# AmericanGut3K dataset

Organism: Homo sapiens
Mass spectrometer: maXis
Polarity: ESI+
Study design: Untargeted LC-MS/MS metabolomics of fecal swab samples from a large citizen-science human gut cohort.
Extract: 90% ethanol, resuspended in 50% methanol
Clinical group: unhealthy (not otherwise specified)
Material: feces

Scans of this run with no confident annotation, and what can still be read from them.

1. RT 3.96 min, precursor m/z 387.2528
'109.0999': 168 (C8H13+)
'119.0844': 281 (C9H11+)
'135.1165': 179 (C10H15+)
'145.1006': 232 (C11H13+)
'146.1060': 171
'147.1155': 186 (C11H15+)
'155.0871': 194
'157.1014': 291 (C12H13+)
'159.1162': 268 (C12H15+)
'161.1317': 339 (C12H17+)
'173.1333': 204
'193.0728': 827
'197.1321': 408 (C15H17+)
'199.1475': 375 (C15H19+)
'211.1455': 283
'243.1399': 365
'245.1534': 207 (C16H21O2+)
'322.1324': 360
'323.2346': 541 (C23H31O+)
'324.2442': 173 (C23H32O+•)
'333.2204': 390 (C24H29O+)
'341.2476': 477 (C23H33O2+)
'351.2309': 742 (C24H31O2+)
'352.2338': 173
'353.2469': 525
'369.2389': 556
'371.2568': 451
'387.2540': 1000 (C24H35O4+ (precursor))
Interpretation: The ion is C24H35O4+. Confidence 0.99.
Chance of each structure: 3,12-Dioxo-5beta-chol-14-en-24-oic Acid, CC(CCC(=O)O)C1CC=C2C3CCC4CC(=O)CCC4(C)C3CC(=O)C21C as [M+H]+, p=0.22 | 3a-7,12-diketo-cholanic-acid, CC(CCC(=O)O)C1CCC2C3C(=O)CC4CC(O)CCC4(C)C3CC(=O)C12C as [M+H-H2O]+, p=0.11 | 3alpha,11-Dihydroxy-12-oxo-5beta-chol-9(11)-en-24-oic Acid, CC(CCC(=O)O)C1CCC2C3CCC4CC(O)CCC4(C)C3=C(O)C(=O)C12C as [M+H-H2O]+, p=0.04 | not listed, p=0.63

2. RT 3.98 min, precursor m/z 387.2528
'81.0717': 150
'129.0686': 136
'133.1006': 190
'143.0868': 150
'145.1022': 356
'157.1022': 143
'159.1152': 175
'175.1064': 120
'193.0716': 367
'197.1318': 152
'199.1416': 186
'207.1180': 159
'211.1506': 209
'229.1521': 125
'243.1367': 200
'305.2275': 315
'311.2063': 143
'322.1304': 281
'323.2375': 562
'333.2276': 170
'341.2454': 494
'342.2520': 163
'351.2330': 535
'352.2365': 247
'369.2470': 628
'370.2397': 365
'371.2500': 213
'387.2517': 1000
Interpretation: The ion is C24H35O4+.

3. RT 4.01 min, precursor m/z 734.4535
'89.0601': 103 (C4H9O2+)
'125.0985': 54
'133.0875': 96
'155.0722': 54
'169.1188': 70
'197.1154': 111
'207.1440': 57
'213.1466': 73
'215.1277': 1000 (C11H19O4+)
'216.1281': 177
'254.7849': 55
'259.1505': 271
'303.1793': 214 (C15H27O6+)
'317.7035': 64
'347.2070': 90 (C17H31O7+)
'387.2540': 66 (C24H35O4+)
'391.2361': 76
'478.0389': 54
'551.2972': 58
'560.1570': 54
'593.3347': 57 (C25H53O15+)
'596.9456': 51
'613.2076': 52
'636.4660': 51
'717.4167': 112
'718.4390': 73
'725.3420': 61
'734.4545': 860 (C33H68NO16+ (precursor))
Interpretation: Ion C33H68NO16+, likely [M+NH4]+ of C33H64O16; structure open. A better scan would help confirm this. Confidence 0.87.
Chance of each structure for C33H64O16 [M+NH4]+: O=C(O)CCCCCCCC(=O)OCCOCCOCCOCCOCCOCCOCCOCCOCCOCCOCCOCCO (in silico), p=0.16 | not listed, p=0.84

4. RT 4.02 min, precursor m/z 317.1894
'95.0849': 26 (C7H11+)
'97.0623': 27
'101.0417': 30 (C5H9S+)
'115.0219': 30 (C5H7OS+)
'128.0530': 479 (C6H10NS+)
'144.1374': 78 (C8H18NO+)
'146.0656': 63
'151.0985': 29
'160.0451': 41
'168.1217': 35
'172.1176': 101
'174.0582': 597 (C7H12NO2S+)
'175.0611': 56
'182.0251': 28
'185.1685': 40
'191.0837': 51 (C7H15N2O2S+)
'219.1113': 32
'229.1344': 143
'244.1361': 31 (C12H22NO2S+)
'246.9091': 29
'251.0674': 29
'257.1219': 48
'266.0432': 29
'289.1610': 66
'299.1450': 51
'299.1926': 31
'315.1673': 44
'317.1896': 1000 (C15H29N2O3S+ (precursor))
Interpretation: Ion C15H29N2O3S+, likely [M+H]+ of C15H28N2O3S; structure open. A better scan would help confirm this. Confidence 0.86.
Chance of each structure for C15H28N2O3S [M+H]+: CCCCCCCC(=O)NCC1NC(C(=O)O)C(C)(C)S1 (in silico), p=0.05 | CCCCCC(C)NC(=O)CN1CCSCC1CC(=O)O, p=0.05 | not listed, p=0.90

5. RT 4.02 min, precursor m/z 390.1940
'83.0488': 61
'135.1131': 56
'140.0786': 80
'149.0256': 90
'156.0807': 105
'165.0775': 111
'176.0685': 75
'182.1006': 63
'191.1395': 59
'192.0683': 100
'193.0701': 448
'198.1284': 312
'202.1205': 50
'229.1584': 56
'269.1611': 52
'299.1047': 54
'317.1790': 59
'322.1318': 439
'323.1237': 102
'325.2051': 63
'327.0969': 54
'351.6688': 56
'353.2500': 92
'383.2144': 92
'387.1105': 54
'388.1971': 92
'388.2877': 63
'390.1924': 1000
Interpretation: Tentative composition C22H24N5O2+.

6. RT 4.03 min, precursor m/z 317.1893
'100.0400': 31 (C4H6NO2+)
'128.0528': 276 (C6H10NS+)
'128.1215': 13
'129.0552': 21
'144.1367': 73
'146.0650': 36
'174.0583': 595 (C7H12NO2S+)
'175.0600': 62
'185.1649': 97 (C10H21N2O+)
'191.0796': 25
'229.1369': 37 (C11H21N2OS+)
'257.1258': 27
'271.1830': 67 (C14H27N2OS+)
'272.1473': 12
'289.1552': 17
'299.1413': 12
'315.1451': 16
'315.1714': 23
'317.1889': 1000 (C15H29N2O3S+ (precursor))
Interpretation: Ion C15H29N2O3S+, likely [M+H]+ of C15H28N2O3S; structure open. Likely class: Carboxylic acids and derivatives. Confidence 0.89.
Chance of each structure for C15H28N2O3S [M+H]+: CCCCCCCC(=O)NCC1NC(C(=O)O)C(C)(C)S1 (in silico), p=0.06 | CCCCCC(C)NC(=O)CN1CCSCC1CC(=O)O, p=0.06 | CC(C)CCC(C)NC(=O)CN1CCSCC1CC(=O)O, p=0.03 | not listed, p=0.85

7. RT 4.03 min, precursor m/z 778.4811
'89.0594': 111 (C4H9O2+)
'133.0847': 177 (C6H13O3+)
'151.0961': 70 (C6H15O4+)
'171.1129': 68
'177.1157': 167
'211.1168': 66 (C8H19O6+)
'215.1264': 1000 (C11H19O4+)
'216.1346': 125
'221.1403': 66
'222.1064': 97
'243.1544': 70
'251.1252': 70
'259.1536': 274 (C13H23O5+)
'281.1488': 64
'285.1772': 89
'303.1709': 70
'361.1696': 93 (C13H29O11+)
'391.2289': 95
'429.2090': 74
'497.1454': 68
'568.3383': 70
'645.3431': 70
'684.2349': 74
'702.8422': 66
'729.3244': 72
'761.4581': 107
'767.3337': 76
'778.4775': 732 (C35H72NO17+ (precursor))
Interpretation: Ion C35H72NO17+, likely [M+NH4]+ of C35H68O17; structure open. A better scan would help confirm this. Confidence 0.90.
Chance of each structure for C35H68O17 [M+NH4]+: O=C(O)CCCCCCCC(=O)OCCOCCOCCOCCOCCOCCOCCOCCOCCOCCOCCOCCOCCO (in silico), p=0.16 | not listed, p=0.84

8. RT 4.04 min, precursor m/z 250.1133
'90.9988': 75
'134.0413': 67
'140.0261': 78
'158.1128': 89
'165.0234': 109 (C6H5N4S+)
'168.9717': 81
'182.0483': 830 (C6H8N5S+)
'189.9442': 89
'194.0497': 106 (C7H8N5S+)
'202.9795': 47
'203.0224': 59
'219.8767': 67
'224.8854': 47
'250.1111': 1000 (C11H16N5S+ (precursor))
Interpretation: Tentative composition C11H16N5S+. A better scan would help confirm this. Confidence 0.73.
Chance of each structure for C11H15N5S [M+H]+: N-(3-methylbut-2-enyl)-2-methylsulfanyl-7H-purin-6-amine, CSc1nc(NCC=C(C)C)c2[nH]cnc2n1, p=0.17 | not listed, p=0.83

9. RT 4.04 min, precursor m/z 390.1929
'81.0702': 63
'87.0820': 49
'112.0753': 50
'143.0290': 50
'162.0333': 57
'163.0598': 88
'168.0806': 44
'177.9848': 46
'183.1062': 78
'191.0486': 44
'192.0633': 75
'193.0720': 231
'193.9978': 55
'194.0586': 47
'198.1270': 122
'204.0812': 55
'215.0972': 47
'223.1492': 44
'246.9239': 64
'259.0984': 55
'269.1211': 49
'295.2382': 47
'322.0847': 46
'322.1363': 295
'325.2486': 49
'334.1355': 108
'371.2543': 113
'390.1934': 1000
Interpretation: Tentative composition C22H24N5O2+.

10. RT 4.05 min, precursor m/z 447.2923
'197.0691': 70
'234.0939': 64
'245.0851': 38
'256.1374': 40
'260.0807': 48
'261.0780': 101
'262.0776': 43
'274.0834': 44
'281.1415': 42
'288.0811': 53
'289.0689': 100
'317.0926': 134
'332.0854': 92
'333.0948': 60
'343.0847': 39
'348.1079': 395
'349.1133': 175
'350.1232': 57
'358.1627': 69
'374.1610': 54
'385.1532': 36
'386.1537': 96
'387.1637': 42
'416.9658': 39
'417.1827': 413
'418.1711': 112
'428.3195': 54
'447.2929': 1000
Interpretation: Tentative composition C21H44NaO8+. Another ion of the same compound would help confirm this. Some main peaks are unassigned, so the spectrum may be mixed.

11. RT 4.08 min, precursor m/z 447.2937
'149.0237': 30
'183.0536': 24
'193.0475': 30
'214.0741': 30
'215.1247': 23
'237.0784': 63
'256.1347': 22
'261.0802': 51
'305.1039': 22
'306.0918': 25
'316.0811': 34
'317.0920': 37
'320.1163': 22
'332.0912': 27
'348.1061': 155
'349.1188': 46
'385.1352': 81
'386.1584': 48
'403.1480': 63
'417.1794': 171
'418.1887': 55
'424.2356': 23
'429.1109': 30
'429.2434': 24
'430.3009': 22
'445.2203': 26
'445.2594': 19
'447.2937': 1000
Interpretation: Tentative composition C21H44NaO8+. Another ion of the same compound would help confirm this.

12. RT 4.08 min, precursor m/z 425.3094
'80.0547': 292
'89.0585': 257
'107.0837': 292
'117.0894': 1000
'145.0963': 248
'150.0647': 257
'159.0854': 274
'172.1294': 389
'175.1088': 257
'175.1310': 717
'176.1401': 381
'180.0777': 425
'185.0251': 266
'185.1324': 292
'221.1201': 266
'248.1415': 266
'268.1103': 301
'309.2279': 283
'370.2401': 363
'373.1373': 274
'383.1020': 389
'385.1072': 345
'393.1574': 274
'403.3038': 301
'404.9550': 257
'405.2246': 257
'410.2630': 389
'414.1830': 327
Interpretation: Tentative composition C21H45O8+.

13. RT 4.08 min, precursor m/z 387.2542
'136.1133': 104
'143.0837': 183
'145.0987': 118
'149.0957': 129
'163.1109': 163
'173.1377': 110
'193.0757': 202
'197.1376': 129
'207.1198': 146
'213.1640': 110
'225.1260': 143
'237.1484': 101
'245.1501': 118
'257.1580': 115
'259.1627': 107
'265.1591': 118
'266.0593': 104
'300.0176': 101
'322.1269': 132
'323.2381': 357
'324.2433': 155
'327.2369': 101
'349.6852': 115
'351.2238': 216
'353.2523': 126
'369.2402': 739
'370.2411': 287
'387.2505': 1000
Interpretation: Ion C24H35O4+, likely [M+H]+ of C24H34O4; structure open.

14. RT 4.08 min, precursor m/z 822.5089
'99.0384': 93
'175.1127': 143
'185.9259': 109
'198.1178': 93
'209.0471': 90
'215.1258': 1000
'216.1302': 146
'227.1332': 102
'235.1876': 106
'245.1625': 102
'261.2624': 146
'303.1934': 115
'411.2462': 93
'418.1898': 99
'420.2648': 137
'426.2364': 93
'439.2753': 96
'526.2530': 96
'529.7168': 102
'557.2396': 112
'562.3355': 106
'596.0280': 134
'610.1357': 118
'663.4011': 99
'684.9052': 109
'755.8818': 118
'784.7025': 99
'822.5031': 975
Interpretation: Tentative composition C37H76NO18+. A better scan would help confirm this.

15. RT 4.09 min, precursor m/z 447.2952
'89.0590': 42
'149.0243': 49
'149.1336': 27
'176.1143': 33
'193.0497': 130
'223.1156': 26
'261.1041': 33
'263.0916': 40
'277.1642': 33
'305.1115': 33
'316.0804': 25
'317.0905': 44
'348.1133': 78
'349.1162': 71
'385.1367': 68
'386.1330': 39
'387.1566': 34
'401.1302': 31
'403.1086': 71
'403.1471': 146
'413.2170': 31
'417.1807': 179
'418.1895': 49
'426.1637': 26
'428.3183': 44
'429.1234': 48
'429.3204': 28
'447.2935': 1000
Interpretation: Small ions: 89.0590 C4H9O2+.

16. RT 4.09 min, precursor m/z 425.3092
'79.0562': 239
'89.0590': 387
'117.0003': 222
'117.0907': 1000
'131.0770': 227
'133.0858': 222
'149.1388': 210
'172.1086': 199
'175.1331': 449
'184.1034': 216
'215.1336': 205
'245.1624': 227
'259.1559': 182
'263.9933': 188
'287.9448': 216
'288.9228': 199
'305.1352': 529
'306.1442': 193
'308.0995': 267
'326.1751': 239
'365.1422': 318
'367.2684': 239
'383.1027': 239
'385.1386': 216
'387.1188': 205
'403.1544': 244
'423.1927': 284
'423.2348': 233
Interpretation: Small ions: 149.1388 C5H17N4O+, 89.0590 C4H9O2+.

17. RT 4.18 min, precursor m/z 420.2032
'77.0390': 43 (C6H5+)
'130.0676': 239
'131.0637': 48
'157.0766': 62 (C10H9N2+)
'165.1262': 75 (C11H17O+)
'166.1261': 43
'185.0688': 56
'188.1098': 46
'201.1341': 48 (C8H17N4O2+)
'227.0969': 43
'260.0941': 43
'267.1091': 58
'276.1254': 54
'285.1707': 100 (C16H21N4O+)
'320.1130': 1000 (C17H14N5O2+)
'320.9025': 64
'321.1186': 315
'324.2746': 51
'369.3194': 77
'377.1575': 62
'388.1729': 88
'389.1844': 709 (C22H23N5O2+•)
'390.1916': 450 (C22H24N5O2+)
'391.1982': 114 (C22H25N5O2+•)
'401.2156': 56
'413.8380': 45
'418.1991': 51
'420.2003': 310 (C23H26N5O3+ (precursor))
Interpretation: Tentative composition C23H26N5O3+. Confidence 0.65.
Chance of each structure for C23H25N5O3 [M+H]+: Roquefortine I, C=CC(C)(C)C12CC3(OC)C(=O)NC(=Cc4cnc[nH]4)C(=O)N3C1Nc1ccccc12, p=0.33 | roquefortine F, C=CC(C)(C)C12CC3C(O)=NC(=Cc4c[nH]cn4)C(=O)N3C1N(OC)c1ccccc12, p=0.26 | not listed, p=0.41

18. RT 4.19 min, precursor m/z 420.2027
'125.1000': 79
'130.0654': 123 (C9H8N+)
'145.0756': 66 (C9H9N2+)
'145.0995': 79
'147.1177': 71
'165.1331': 81
'170.0965': 71 (C12H12N+)
'192.0626': 105 (C8H8N4O2+•)
'197.1283': 85 (C10H17N2O2+)
'211.1514': 60
'245.1569': 103
'249.1103': 82
'276.1247': 97 (C16H14N5+)
'299.2043': 62
'320.1127': 1000 (C17H14N5O2+)
'321.1151': 77
'322.1186': 85
'323.2406': 122
'350.1219': 81 (C18H16N5O3+)
'351.2267': 136
'352.2312': 82
'369.2399': 415
'387.2549': 218
'389.1862': 602 (C22H23N5O2+•)
'390.1960': 173
'391.1931': 103
'405.2607': 205
'420.2020': 175 (C23H26N5O3+ (precursor))
Interpretation: Ion C23H26N5O3+, likely [M+H]+ of C23H25N5O3; structure open. A better scan would help confirm this. Confidence 0.89.
Chance of each structure for C23H25N5O3 [M+H]+: roquefortine F, C=CC(C)(C)C12CC3C(O)=NC(=Cc4c[nH]cn4)C(=O)N3C1N(OC)c1ccccc12, p=0.17 | Roquefortine I, C=CC(C)(C)C12CC3(OC)C(=O)NC(=Cc4cnc[nH]4)C(=O)N3C1Nc1ccccc12, p=0.13 | not listed, p=0.70

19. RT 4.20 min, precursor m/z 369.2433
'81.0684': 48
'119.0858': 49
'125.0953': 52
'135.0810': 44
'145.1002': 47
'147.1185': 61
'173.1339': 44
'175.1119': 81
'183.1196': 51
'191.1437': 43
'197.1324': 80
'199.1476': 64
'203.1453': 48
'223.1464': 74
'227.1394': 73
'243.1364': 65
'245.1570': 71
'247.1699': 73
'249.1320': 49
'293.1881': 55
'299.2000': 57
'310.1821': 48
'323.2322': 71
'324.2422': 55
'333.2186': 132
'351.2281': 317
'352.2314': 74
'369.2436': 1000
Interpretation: Tentative composition C24H33O3+.
